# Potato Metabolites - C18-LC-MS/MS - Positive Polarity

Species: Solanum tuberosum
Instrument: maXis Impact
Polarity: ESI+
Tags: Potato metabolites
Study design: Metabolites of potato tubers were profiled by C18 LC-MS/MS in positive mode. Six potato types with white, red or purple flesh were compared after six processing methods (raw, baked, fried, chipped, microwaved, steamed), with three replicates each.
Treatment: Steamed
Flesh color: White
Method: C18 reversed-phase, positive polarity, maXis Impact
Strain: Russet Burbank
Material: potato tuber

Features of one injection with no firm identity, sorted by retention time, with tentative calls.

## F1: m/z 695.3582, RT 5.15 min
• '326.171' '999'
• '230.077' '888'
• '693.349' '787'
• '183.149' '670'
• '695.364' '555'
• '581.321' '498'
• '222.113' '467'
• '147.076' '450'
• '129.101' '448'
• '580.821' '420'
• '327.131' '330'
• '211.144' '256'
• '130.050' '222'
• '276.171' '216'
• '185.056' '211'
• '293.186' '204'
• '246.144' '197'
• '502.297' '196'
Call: Ion C37H51N4O9+, likely [M+H]+ of C37H50N4O9; structure open. A better scan would help confirm this.
Annotated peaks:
  m/z 130.050 C5H8NO3+
  m/z 147.076 C5H11N2O3+
  m/z 183.149 C10H19N2O+
  m/z 185.056 C7H9N2O4+
  m/z 211.144 C11H19N2O2+
  m/z 222.113 C12H16NO3+
  m/z 230.077 C8H12N3O5+
  m/z 246.144 C10H20N3O4+
  m/z 276.171 C15H22N3O2+
  m/z 293.186 C16H25N2O3+
  m/z 326.171 C15H24N3O5+
  m/z 695.364 precursor
Ranked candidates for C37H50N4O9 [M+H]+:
  14% NCCCN(CCCCN(CCCNC(=O)CCc1ccc(O)c(O)c1)C(=O)CCc1ccc(O)c(O)c1)C(=O)CCc1ccc(O)c(O)c1
  6% O=C(CCc1ccc(O)c(O)c1)NCCCNCCCCN(CCCNC(=O)CCc1ccc(O)c(O)c1)C(=O)CCc1ccc(O)c(O)c1 (in silico)
  80% not listed

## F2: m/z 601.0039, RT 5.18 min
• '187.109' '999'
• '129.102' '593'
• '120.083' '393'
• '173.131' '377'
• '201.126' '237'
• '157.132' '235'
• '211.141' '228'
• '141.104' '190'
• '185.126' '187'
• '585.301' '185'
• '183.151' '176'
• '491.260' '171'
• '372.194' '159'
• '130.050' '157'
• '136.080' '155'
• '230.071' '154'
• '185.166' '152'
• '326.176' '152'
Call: Formula: undetermined. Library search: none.

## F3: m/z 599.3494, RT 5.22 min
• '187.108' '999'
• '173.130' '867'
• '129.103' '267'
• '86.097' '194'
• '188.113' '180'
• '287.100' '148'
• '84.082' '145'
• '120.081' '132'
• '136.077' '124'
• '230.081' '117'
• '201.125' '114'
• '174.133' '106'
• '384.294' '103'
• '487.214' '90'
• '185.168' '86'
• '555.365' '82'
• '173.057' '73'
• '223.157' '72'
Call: Small ions: 86.097 C5H12N+, 84.082 C5H10N+. Often a marker: 86.097 (leucine or isoleucine immonium); isomers are possible. Formula: undetermined. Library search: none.

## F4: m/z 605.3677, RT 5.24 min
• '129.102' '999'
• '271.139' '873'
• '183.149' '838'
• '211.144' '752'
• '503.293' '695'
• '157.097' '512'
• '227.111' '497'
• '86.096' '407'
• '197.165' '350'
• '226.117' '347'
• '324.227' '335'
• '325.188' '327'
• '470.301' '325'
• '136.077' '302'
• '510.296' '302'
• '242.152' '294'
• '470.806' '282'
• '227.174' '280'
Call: Small ions: 86.096 C5H12N+. Often a marker: 86.096 (leucine or isoleucine immonium); isomers are possible. Formula: undetermined. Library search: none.

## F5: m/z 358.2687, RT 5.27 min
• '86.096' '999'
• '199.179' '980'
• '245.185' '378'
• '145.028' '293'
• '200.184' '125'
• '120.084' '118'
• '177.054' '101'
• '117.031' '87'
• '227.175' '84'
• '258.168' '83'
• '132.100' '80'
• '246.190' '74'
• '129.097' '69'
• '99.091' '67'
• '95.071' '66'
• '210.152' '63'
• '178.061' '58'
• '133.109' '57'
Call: Ion C18H36N3O4+, likely [M+H]+ of C18H35N3O4; structure open.
Annotated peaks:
  m/z 86.096 C5H12N+
  m/z 99.091 C5H11N2+
  m/z 117.031 C3H5N2O3+
  m/z 145.028 C9H5O2+
  m/z 177.054 C10H9O3+
  m/z 199.179 C11H23N2O+
  m/z 227.175 C12H23N2O2+
  m/z 245.185 C12H25N2O3+
  m/z 258.168 C13H24NO4+
Ranked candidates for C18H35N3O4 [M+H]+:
  21% Leu-leu-leu, CC(C)CC(N)C(=O)NC(CC(C)C)C(=O)NC(CC(C)C)C(=O)O
  14% Ile-Ile-Ile, CCC(C)C(N)C(=O)NC(C(=O)NC(C(=O)O)C(C)CC)C(C)CC
  5% Leu-Leu-Ile, CCC(C)C(NC(=O)C(CC(C)C)NC(=O)C(N)CC(C)C)C(=O)O
  5% Leu-Ile-Ile, CCC(C)C(NC(=O)C(NC(=O)C(N)CC(C)C)C(C)CC)C(=O)O
  5% Ile-Leu-Leu, CCC(C)C(N)C(=O)NC(CC(C)C)C(=O)NC(CC(C)C)C(=O)O
  50% not listed

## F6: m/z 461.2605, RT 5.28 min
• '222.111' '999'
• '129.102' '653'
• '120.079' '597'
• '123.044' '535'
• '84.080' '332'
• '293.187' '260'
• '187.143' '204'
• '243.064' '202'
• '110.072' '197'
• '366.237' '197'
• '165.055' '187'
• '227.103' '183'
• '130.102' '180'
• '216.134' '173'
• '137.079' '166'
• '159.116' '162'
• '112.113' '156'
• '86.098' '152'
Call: Small ions: 112.113 C7H14N+, 86.098 C5H12N+, 84.080 C5H10N+. Often a marker: 86.098 (leucine or isoleucine immonium), 84.080 (lysine or pipecolate immonium); isomers are possible. Formula: undetermined. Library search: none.

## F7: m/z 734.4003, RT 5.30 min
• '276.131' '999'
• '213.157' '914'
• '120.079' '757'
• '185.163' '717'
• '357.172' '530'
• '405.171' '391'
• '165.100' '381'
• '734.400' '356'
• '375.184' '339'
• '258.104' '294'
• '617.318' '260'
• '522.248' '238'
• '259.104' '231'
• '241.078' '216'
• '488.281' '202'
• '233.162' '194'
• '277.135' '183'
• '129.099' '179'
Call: Formula: undetermined. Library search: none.

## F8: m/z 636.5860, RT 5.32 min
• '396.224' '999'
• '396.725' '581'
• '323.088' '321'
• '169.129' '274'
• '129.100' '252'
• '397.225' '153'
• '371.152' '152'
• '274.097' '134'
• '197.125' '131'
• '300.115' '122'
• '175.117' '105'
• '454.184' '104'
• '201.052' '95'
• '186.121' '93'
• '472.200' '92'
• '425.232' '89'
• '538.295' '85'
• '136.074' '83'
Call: Formula: undetermined. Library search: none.
